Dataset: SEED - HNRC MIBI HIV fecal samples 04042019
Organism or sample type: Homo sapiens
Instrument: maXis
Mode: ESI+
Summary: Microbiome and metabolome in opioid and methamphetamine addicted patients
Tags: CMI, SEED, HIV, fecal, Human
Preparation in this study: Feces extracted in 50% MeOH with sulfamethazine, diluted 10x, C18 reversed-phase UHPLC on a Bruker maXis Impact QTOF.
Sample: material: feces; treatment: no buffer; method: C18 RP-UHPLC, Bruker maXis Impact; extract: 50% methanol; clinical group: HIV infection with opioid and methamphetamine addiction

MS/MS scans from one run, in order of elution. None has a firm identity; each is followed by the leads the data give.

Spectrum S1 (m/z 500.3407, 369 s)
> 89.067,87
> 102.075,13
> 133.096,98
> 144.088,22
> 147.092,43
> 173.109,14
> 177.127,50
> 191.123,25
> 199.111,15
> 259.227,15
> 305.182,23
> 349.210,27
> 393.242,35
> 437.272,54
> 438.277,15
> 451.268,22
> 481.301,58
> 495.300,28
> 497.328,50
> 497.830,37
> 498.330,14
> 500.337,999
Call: Small ions: 133.096 C5H13N2O2+.

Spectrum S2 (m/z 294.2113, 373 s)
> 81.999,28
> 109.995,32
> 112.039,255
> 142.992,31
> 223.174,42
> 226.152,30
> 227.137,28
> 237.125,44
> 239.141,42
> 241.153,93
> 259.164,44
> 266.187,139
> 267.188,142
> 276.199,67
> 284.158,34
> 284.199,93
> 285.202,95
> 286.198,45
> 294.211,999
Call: Precursor loses H2O to 276.199.

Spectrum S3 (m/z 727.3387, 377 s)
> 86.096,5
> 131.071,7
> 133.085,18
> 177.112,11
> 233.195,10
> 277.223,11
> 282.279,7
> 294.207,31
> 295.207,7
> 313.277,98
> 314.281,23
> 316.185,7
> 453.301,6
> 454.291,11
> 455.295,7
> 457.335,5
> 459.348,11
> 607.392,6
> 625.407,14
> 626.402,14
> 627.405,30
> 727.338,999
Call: Small ions: 133.085 C6H13O3+, 86.096 C5H12N+.

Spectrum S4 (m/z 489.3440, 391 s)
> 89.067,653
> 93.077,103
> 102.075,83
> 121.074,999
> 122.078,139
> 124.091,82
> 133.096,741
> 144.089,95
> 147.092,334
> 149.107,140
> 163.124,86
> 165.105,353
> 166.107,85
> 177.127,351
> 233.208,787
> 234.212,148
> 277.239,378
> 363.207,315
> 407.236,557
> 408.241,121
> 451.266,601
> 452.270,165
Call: Small ions: 149.107 C9H13N2+, 133.096 C5H13N2O2+.

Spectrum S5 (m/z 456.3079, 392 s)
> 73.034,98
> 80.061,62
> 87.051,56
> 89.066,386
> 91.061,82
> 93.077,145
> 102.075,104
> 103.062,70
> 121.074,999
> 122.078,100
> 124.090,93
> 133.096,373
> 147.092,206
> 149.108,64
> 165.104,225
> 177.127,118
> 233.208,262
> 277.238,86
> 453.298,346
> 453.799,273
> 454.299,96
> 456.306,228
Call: Small ions: 147.092 C9H11N2+, 133.096 C5H13N2O2+.

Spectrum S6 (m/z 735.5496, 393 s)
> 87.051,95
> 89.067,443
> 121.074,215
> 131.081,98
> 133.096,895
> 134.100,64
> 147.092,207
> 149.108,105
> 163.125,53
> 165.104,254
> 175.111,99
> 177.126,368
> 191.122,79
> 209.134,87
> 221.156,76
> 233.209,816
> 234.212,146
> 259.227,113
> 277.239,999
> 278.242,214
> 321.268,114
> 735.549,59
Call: Small ions: 133.096 C5H13N2O2+, 131.081 C5H11N2O2+.

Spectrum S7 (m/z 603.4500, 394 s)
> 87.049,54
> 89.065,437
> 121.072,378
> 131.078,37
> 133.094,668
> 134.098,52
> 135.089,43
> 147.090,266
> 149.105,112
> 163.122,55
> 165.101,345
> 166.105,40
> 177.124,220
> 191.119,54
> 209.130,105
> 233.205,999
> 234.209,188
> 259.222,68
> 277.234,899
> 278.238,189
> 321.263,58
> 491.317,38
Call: Small ions: 165.101 C9H13N2O+, 163.122 C10H15N2+.

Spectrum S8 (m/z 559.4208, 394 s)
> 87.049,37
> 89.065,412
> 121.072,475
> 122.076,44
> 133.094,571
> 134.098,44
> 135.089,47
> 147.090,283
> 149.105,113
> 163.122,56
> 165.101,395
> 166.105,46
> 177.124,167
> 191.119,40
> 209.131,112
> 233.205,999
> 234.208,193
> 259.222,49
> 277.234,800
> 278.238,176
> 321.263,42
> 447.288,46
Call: Small ions: 165.101 C9H13N2O+, 163.122 C10H15N2+.

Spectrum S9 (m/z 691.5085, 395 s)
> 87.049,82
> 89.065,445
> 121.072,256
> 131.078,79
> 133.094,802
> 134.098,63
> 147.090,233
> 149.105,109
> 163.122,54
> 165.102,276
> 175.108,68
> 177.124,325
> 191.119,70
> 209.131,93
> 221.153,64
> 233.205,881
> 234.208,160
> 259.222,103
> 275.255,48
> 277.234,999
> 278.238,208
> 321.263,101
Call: Small ions: 165.102 C9H13N2O+, 163.122 C10H15N2+.

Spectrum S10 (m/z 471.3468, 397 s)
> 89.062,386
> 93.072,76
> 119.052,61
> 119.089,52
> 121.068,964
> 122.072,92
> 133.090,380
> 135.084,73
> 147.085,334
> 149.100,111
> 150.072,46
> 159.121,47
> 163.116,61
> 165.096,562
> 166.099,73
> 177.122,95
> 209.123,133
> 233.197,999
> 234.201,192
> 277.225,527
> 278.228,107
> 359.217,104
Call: Ion formula C30H47O4+; adduct and structure open. A better scan would help confirm this. Some main peaks are unassigned, so the spectrum may be mixed.

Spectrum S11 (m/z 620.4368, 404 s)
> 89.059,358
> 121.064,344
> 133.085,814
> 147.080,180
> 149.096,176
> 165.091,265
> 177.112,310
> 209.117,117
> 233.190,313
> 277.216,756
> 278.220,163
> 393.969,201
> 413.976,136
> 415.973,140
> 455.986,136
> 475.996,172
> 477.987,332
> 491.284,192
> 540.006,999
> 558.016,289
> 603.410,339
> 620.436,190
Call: Ion formula C32H62NO10+; adduct and structure open.

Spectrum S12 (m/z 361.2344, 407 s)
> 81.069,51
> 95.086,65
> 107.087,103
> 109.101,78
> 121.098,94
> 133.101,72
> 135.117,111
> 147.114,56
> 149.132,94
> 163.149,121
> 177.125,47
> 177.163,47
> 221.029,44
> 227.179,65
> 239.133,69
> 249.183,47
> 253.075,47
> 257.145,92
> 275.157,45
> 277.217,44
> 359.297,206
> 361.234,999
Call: Best ion formula, uncertain: C20H34NaO4+. A better scan would help confirm this.

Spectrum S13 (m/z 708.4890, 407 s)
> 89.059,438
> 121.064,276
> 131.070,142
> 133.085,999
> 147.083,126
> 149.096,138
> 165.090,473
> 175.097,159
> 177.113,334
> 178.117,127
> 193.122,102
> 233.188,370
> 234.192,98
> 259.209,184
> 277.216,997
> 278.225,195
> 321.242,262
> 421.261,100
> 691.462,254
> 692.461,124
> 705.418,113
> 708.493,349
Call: Ion formula C36H70NO12+; adduct and structure open. A better scan would help confirm this.

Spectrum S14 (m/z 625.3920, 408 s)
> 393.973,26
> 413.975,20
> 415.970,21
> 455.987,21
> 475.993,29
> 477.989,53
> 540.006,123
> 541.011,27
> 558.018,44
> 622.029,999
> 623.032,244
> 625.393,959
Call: Ion formula C32H58NaO10+; adduct and structure open. Another ion of the same compound would help confirm this. Some main peaks are unassigned, so the spectrum may be mixed.

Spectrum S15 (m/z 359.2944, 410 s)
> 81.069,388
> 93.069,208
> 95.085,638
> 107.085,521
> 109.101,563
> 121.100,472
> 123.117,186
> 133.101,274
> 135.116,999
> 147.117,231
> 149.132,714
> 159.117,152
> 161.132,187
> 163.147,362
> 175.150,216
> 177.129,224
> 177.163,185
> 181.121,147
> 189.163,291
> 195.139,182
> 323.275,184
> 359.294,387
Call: Tentatively Lithocholic acid, CC(CCC(=O)O)C1CCC2C3CCC4CC(O)CCC4(C)C3CCC12C (C24H40O3, [M+H-H2O]+). Class: Steroids and steroid derivatives.
Structure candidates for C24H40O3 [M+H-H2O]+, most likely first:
Lithocholic acid, CC(CCC(=O)O)C1CCC2C3CCC4CC(O)CCC4(C)C3CCC12C (60%)
CC(CCC(=O)O)C1CCC2C3CCC4CCCC(O)C4(C)C3CCC12C (4%)
7alpha-Hydroxy-5beta-cholan-24-oic Acid, CC(CCC(=O)O)C1CCC2C3C(O)CC4CCCCC4(C)C3CCC12C (3%)
none of these (33%)
